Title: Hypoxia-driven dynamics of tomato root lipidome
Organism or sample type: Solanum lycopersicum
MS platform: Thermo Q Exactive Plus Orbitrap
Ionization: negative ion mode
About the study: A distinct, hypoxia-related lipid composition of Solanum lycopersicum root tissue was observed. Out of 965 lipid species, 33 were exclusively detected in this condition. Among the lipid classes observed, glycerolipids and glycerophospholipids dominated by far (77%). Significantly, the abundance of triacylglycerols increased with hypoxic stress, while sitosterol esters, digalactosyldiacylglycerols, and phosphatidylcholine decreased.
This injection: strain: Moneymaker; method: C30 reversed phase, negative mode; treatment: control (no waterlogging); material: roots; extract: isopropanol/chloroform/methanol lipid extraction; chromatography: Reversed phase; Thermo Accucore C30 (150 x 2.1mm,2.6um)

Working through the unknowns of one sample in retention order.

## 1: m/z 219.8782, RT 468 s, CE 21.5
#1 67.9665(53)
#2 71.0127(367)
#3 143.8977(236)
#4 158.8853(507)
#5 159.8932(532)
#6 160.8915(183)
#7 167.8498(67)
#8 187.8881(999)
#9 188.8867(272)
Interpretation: Likely inorganic or metal-containing ion.

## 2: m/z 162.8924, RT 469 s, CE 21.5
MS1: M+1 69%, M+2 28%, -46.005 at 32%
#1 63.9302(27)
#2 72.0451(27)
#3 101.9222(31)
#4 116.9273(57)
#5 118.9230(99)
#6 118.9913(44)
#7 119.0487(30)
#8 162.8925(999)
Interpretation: Likely inorganic or metal-containing ion. A better scan would help confirm this.

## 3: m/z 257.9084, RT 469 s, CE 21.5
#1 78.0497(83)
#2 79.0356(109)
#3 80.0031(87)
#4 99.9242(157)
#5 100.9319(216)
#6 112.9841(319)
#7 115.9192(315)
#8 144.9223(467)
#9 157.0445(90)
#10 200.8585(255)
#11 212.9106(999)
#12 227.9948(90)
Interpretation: Likely inorganic or metal-containing ion.

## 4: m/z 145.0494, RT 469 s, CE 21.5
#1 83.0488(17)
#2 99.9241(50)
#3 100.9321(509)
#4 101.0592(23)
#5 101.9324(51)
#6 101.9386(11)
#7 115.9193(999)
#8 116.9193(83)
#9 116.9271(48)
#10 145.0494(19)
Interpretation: Likely inorganic or metal-containing ion. The spectrum may be mixed.

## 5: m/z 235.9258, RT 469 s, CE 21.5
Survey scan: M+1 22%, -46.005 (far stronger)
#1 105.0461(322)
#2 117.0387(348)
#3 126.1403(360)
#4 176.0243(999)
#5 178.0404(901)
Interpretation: Likely inorganic or metal-containing ion. A better scan would help confirm this.

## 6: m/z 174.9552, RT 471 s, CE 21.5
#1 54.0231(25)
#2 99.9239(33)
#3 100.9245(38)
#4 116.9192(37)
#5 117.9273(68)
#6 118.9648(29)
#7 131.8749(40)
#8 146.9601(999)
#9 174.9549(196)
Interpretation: Likely inorganic or metal-containing ion.

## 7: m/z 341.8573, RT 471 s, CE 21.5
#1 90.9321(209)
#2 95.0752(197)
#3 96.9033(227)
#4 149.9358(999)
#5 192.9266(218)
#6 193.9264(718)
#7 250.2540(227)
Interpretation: Likely inorganic or metal-containing ion.

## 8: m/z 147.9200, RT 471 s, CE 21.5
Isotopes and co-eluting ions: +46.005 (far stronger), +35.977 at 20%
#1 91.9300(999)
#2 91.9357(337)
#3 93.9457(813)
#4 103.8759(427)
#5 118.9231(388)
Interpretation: Likely inorganic or metal-containing ion.

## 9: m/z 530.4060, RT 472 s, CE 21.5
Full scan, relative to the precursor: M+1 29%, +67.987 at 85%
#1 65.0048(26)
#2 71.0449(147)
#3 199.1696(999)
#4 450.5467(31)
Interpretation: Ion formula probably C29H56NO7-. Likely class: Fatty Acyls.

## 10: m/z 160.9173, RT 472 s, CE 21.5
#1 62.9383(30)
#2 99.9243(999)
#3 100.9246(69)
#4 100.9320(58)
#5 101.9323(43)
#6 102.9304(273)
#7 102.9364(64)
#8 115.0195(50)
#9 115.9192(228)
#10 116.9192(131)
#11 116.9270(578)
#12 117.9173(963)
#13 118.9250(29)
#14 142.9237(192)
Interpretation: Likely inorganic or metal-containing ion. The spectrum may be mixed.

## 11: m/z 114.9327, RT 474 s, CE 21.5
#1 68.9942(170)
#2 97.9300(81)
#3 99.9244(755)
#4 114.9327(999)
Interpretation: Likely inorganic or metal-containing ion. A better scan would help confirm this.

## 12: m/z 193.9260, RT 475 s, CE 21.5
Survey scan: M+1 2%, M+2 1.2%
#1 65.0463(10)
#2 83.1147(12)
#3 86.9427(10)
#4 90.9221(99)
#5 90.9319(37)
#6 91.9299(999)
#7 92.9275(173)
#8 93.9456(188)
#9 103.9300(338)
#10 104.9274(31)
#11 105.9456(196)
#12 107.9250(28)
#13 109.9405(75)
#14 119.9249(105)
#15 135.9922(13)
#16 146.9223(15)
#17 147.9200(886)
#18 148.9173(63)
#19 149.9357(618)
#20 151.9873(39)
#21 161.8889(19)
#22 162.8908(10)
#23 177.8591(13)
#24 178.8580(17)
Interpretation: Likely inorganic or metal-containing ion.

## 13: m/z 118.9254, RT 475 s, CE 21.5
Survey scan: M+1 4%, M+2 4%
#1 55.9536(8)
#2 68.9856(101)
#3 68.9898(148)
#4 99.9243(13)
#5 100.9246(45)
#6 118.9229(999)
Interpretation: Likely inorganic or metal-containing ion. A better scan would help confirm this.

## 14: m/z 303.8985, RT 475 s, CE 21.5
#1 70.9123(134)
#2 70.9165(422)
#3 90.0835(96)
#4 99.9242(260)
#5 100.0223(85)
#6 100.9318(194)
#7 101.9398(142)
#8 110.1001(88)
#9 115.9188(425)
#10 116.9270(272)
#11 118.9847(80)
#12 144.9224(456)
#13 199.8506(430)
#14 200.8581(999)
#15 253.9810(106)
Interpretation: Likely inorganic or metal-containing ion.

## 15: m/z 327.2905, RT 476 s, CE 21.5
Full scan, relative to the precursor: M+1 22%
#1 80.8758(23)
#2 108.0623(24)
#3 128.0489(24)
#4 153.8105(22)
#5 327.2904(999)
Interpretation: Ion formula probably C20H39O3-.

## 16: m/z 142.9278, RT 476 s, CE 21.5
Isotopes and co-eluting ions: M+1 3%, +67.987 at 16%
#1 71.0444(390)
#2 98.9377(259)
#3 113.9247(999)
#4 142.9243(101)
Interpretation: Likely inorganic or metal-containing ion.

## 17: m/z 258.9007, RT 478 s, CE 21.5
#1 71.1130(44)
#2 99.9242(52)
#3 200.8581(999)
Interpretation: Likely inorganic or metal-containing ion. A better scan would help confirm this.

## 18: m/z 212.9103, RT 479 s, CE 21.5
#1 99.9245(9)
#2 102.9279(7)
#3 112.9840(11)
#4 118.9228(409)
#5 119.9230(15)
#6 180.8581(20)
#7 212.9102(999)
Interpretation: Likely inorganic or metal-containing ion.

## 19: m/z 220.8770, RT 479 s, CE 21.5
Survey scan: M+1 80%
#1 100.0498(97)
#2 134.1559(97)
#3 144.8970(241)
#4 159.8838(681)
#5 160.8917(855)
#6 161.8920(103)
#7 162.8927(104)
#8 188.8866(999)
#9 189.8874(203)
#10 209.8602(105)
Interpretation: Likely inorganic or metal-containing ion.
